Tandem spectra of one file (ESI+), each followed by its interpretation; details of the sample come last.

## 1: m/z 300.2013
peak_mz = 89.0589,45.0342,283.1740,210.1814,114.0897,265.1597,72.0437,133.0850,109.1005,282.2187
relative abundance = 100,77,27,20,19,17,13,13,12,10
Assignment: Likely Hexaethylene glycol, OCCOCCOCCOCCOCCOCCO (C12H26O7, [M+NH4]+).
Possible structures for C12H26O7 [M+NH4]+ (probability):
- Hexaethylene glycol, OCCOCCOCCOCCOCCOCCO, p=0.85
- none of these, p=0.15

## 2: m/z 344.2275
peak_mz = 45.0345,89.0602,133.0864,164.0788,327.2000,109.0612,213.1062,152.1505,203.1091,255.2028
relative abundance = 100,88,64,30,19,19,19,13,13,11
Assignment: [M+NH4]+ of C14H30O8; best candidate, uncertain: heptaethylene glycol, OCCOCCOCCOCCOCCOCCOCCO. This spectrum alone may not be enough to confirm it.
Possible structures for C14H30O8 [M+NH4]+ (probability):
- heptaethylene glycol, OCCOCCOCCOCCOCCOCCOCCO, p=0.59
- none of these, p=0.41

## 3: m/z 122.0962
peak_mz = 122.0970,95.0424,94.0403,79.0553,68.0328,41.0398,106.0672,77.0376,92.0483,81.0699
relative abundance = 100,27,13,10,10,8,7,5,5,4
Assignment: Best ion formula, uncertain: C8H12N+. This spectrum alone may not be enough to confirm it.

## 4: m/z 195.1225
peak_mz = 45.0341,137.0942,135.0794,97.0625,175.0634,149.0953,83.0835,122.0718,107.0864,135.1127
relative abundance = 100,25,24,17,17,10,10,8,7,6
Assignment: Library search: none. Candidate ion formulas, none certain: C9H15N4O+ (score 0.20, explains 78%); C8H19O5+ (score 0.14, explains 34%). Small ions: 107.0864 C8H11+, 45.0341 C2H5O+.

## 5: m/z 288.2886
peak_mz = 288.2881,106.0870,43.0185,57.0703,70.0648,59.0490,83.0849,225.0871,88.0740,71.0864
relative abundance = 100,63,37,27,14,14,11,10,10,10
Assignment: Assigned ions: 106.0870 C4H12NO2+, 57.0703 C4H9+, 43.0185 C2H3O+. Best ion formula, uncertain: C17H38NO2+.
Possible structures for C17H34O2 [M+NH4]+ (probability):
- Methyl hexadecanoate, CCCCCCCCCCCCCCCC(=O)OC, p=0.25
- FA 17:0, CCCCCCCCCCCCCCCCC(=O)O, p=0.07
- none of these, p=0.68

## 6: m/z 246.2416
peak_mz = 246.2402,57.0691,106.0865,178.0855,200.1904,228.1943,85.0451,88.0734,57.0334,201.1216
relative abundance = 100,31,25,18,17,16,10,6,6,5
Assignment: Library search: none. Formula: undetermined. Small ions: 106.0865 C4H12NO2+, 57.0691 C4H9+.

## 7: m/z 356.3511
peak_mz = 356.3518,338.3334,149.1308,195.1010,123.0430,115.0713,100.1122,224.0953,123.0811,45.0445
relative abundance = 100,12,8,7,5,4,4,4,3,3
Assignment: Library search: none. Formula: undetermined. Small ions: 123.0811 C8H11O+, 100.1122 C6H14N+.

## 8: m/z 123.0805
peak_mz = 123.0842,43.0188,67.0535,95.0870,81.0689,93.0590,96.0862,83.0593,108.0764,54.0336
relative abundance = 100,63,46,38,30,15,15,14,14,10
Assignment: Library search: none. Formula: undetermined. Mass differences fit C2H2O to 81.0689. Small ions: 67.0535 C5H7+, 54.0336 C3H4N+, 43.0188 C2H3O+.

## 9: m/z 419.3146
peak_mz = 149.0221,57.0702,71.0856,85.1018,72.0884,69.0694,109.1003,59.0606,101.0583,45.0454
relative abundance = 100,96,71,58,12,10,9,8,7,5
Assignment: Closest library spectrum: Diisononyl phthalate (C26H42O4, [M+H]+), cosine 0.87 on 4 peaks; too weak to name it. Formula: undetermined. Small ions: 109.1003 C8H13+, 85.1018 C6H13+, 71.0856 C5H11+, 69.0694 C5H9+, 59.0606 C2H7N2+, 57.0702 C4H9+.

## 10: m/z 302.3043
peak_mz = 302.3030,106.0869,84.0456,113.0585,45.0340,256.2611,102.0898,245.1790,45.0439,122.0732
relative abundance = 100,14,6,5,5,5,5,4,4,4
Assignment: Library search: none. Formula: undetermined. Small ions: 106.0869 C4H12NO2+, 45.0340 C2H5O+.

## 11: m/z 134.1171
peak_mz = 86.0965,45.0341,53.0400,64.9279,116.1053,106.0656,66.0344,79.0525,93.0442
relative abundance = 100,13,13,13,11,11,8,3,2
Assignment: Best ion formula, uncertain: C6H16NO2+. This spectrum alone may not be enough to confirm it.

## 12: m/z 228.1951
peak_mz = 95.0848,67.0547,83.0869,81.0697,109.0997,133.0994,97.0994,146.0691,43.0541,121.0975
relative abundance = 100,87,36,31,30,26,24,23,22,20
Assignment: Composition C13H26NO2+; not identified further. A better scan would help confirm this.

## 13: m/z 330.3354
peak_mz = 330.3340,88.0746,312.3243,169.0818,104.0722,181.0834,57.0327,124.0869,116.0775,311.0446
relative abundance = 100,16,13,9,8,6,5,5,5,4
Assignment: Composition C20H44NO2+; not identified further.

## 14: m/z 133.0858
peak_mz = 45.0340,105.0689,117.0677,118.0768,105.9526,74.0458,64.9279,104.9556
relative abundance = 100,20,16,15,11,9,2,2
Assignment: [M+H]+ of C6H12O3; best candidate, uncertain: Paraldehyde, CC1OC(C)OC(C)O1.
Possible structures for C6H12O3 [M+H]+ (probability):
- Paraldehyde, CC1OC(C)OC(C)O1, p=0.58
- none of these, p=0.42

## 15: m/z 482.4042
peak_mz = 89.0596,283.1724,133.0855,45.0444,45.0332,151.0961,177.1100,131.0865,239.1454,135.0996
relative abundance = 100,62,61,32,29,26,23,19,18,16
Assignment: Best ion formula, uncertain: C25H56NO7+. This spectrum alone may not be enough to confirm it.

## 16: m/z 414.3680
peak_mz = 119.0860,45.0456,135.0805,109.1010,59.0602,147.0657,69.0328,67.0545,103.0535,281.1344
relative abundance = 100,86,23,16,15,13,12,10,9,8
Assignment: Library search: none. Candidate ion formulas, none certain: C23H48N3O3+ (score 0.33, explains 77%). Small ions: 119.0860 C9H11+, 109.1010 C8H13+, 103.0535 C8H7+, 67.0545 C5H7+, 59.0602 C2H7N2+.

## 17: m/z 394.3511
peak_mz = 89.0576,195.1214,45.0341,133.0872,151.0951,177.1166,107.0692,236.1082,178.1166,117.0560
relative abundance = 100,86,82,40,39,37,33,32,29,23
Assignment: Main product ions: 195.1214 C8H19O5+, 151.0951 C6H15O4+, 107.0692 C4H11O3+, 45.0341 C2H5O+. Best ion formula, uncertain: C21H48NO5+.

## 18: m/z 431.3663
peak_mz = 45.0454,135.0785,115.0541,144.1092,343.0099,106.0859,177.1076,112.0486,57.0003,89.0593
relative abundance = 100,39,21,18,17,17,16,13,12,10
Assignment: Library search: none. Formula: undetermined. Small ions: 115.0541 C9H7+, 106.0859 C4H12NO2+, 89.0593 C4H9O2+.

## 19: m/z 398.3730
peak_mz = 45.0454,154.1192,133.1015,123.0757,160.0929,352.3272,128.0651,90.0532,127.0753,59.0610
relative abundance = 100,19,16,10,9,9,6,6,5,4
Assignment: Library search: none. Candidate ion formulas, none certain: C23H48N3O2+ (score 0.20, explains 38%). Small ions: 133.1015 C10H13+.

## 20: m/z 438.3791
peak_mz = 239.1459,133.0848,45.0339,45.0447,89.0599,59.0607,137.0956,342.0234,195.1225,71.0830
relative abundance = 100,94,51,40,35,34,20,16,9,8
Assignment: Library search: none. Formula: undetermined. Small ions: 89.0599 C4H9O2+, 59.0607 C2H7N2+, 45.0339 C2H5O+.

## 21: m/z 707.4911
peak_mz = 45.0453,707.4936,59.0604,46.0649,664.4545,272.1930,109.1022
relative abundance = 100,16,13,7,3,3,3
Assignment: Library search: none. Formula: undetermined. Small ions: 59.0604 C2H7N2+, 46.0649 C2H8N+.

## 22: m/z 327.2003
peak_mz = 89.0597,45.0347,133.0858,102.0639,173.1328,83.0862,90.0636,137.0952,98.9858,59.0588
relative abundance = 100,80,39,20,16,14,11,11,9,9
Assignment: Best ion formula, uncertain: C14H31O8+. This spectrum alone may not be enough to confirm it.
Possible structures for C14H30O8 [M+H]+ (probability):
- heptaethylene glycol, OCCOCCOCCOCCOCCOCCOCCO, p=0.40
- none of these, p=0.60

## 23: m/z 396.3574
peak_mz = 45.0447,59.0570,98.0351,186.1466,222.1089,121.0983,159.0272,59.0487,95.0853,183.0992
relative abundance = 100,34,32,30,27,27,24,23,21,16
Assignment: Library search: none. Formula: undetermined. Small ions: 95.0853 C7H11+, 59.0487 C3H7O+.

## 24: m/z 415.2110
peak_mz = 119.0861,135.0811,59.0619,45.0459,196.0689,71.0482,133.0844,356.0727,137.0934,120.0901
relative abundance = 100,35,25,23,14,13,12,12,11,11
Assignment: Fragments: 135.0811 C9H11O+, 119.0861 C9H11+, 71.0482 C4H7O+. Ion C24H31O6+, likely [M+H]+ of C24H30O6; structure open.

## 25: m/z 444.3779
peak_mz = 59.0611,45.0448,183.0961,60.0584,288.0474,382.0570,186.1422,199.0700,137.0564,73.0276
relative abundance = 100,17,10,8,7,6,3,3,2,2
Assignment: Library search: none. Candidate ion formulas, none certain: C24H50N3O4+ (score 0.27, explains 55%). Small ions: 59.0611 C2H7N2+.

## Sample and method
Source: Homo sapiens
MS platform: 6545 Q-TOF LC/MS
Study: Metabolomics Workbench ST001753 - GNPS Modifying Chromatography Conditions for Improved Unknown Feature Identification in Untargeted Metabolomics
Keywords: GNPS
